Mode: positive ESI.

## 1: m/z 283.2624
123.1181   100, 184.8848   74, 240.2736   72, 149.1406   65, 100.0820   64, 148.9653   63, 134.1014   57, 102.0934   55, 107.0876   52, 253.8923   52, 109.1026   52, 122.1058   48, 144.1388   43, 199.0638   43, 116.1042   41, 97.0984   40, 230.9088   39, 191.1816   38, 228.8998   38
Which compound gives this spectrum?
Ion formula C18H35O2+; adduct and structure open. A better scan would help confirm this. Some main peaks are unassigned, so the spectrum may be mixed. Elutes at 7.8 min.

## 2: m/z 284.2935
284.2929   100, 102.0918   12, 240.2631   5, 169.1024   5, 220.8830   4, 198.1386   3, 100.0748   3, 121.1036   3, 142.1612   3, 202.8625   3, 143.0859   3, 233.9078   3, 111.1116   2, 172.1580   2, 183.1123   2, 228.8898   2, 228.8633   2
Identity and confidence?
Small ions: 102.0918 C5H12NO+. Elutes at 7.8 min.

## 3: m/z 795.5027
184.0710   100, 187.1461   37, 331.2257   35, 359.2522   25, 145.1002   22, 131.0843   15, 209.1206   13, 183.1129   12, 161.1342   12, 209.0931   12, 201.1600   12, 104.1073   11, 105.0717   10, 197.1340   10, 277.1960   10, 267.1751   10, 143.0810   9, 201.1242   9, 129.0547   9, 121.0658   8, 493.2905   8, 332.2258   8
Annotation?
Small ions: 143.0810 C6H11N2O2+, 129.0547 C6H9O3+, 104.1073 C5H14NO+. Elutes at 7.9 min.

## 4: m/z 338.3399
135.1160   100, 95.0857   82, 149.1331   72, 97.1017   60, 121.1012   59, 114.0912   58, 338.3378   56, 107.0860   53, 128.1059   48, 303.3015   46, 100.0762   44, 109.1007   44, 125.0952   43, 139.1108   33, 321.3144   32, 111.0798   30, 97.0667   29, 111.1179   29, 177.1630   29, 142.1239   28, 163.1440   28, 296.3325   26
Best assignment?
Losses from the precursor: NH3 to 321.3144. Small ions: 121.1012 C9H13+, 114.0912 C6H12NO+, 109.1007 C8H13+, 107.0860 C8H11+, 100.0762 C5H10NO+, 97.1017 C7H13+, 95.0857 C7H11+. Elutes at 8.4 min.

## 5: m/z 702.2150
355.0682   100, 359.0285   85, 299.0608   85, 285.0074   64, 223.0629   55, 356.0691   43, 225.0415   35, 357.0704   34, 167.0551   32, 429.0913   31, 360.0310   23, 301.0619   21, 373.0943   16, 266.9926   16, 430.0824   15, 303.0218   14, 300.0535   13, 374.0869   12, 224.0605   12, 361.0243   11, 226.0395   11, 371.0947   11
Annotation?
Likely siloxane background ion. Estimated probability 0.95. Elutes at 8.7 min.

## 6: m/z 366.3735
284.2946   100 C18H38NO+, 366.3700   15 C24H48NO+ (precursor), 285.2962   15, 166.0418   6, 245.1424   5, 266.9153   5, 190.1280   5, 285.1958   5, 284.2409   5, 195.0720   5, 280.0596   4, 349.1952   4, 214.2301   4
Best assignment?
Ion C24H48NO+, likely [M+H]+ of C24H47NO; structure open. Estimated probability 0.89. Elutes at 8.8 min.
Chance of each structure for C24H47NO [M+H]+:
  N-cyclohexyloctadecanamide, CCCCCCCCCCCCCCCCCC(=O)NC1CCCCC1, p=0.51
  not listed, p=0.49

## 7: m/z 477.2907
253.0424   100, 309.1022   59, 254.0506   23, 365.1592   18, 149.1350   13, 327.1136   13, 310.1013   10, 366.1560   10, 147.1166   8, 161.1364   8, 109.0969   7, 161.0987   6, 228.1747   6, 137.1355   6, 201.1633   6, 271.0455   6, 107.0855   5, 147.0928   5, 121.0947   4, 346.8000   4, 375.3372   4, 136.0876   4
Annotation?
Small ions: 147.1166 C11H15+, 107.0855 C8H11+. Elutes at 8.9 min.

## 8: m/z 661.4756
661.4771   100 C36H66N2NaO7+ (precursor), 421.2671   29 C21H38N2NaO5+, 574.4463   15, 643.4793   10, 500.4775   9, 575.4498   9, 128.0327   8 C3H7NNaO3+, 334.2373   7 C20H32NO3+, 422.2725   7, 262.2492   6, 263.2527   4, 403.2408   4 C17H36N2NaO7+, 518.4872   4, 435.2738   4, 576.4494   4, 518.5161   3, 599.4647   3, 556.4251   3 C34H56N2O4+•, 632.4692   3, 644.4631   3, 215.1774   3, 301.1348   2
Best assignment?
Best ion formula, uncertain: C36H66N2NaO7+. Estimated probability 0.52. Elutes at 8.9 min.
Chance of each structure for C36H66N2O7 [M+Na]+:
  CC(C)CCCCCCCC=CCCC(=O)OC(CCCCCCCCCCC(C)C)CC(=O)NCC(=O)NC(CO)C(=O)O, p=0.40
  not listed, p=0.60

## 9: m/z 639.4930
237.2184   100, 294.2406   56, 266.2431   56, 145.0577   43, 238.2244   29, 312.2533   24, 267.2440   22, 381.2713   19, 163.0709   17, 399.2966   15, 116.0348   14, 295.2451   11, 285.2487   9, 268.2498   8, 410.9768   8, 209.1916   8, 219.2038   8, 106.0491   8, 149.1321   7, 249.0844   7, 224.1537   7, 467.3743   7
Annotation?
Ion formula C36H67N2O7+; adduct and structure open. A better scan would help confirm this. Elutes at 8.9 min.

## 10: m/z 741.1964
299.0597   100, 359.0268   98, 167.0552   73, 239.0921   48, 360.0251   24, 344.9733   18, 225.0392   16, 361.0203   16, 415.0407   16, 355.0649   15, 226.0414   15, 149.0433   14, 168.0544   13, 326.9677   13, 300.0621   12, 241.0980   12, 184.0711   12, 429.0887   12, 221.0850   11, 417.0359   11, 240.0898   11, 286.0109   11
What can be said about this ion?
Likely siloxane background ion. Estimated probability 0.95. Elutes at 9.0 min.

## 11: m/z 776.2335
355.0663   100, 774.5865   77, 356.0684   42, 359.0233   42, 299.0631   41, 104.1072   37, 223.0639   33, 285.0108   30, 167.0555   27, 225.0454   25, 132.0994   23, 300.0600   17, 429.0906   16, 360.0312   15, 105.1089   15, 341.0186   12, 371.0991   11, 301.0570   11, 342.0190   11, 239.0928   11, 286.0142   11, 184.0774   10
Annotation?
Likely siloxane background ion. A better scan would help confirm this. Estimated probability 0.93. Elutes at 9.0 min.

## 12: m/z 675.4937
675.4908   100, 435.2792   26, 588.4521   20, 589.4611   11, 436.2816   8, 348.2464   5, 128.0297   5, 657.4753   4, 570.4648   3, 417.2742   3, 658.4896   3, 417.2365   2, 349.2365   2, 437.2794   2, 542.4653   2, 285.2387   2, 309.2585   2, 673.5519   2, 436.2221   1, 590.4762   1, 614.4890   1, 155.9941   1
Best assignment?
Ion formula C37H68N2NaO7+; adduct and structure open. Elutes at 9.1 min.

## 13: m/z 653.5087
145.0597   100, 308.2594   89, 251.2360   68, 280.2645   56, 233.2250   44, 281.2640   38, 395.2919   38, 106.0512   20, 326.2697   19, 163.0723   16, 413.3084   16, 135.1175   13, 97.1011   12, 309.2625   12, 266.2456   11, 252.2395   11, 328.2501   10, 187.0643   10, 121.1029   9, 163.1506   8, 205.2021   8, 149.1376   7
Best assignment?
Best ion formula, uncertain: C37H69N2O7+. Elutes at 9.1 min.

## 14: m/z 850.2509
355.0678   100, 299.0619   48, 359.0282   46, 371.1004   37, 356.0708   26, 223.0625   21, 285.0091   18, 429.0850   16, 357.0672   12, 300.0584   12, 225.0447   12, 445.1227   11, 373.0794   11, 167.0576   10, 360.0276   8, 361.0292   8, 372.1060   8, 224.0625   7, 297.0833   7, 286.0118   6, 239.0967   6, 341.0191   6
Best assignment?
Likely siloxane background ion. Estimated probability 0.95. Elutes at 9.4 min.

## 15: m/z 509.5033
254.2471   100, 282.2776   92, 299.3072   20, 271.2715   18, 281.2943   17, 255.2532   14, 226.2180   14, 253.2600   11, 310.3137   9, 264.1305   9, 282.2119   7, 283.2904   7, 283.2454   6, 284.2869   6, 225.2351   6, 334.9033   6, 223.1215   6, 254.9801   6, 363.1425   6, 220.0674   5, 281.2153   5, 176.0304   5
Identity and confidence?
Ion formula C32H65N2O2+; adduct and structure open. A better scan would help confirm this. Elutes at 9.7 min.

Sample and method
Study organism: Coral
MS platform: Q Exactive
Title: Coral Organelles
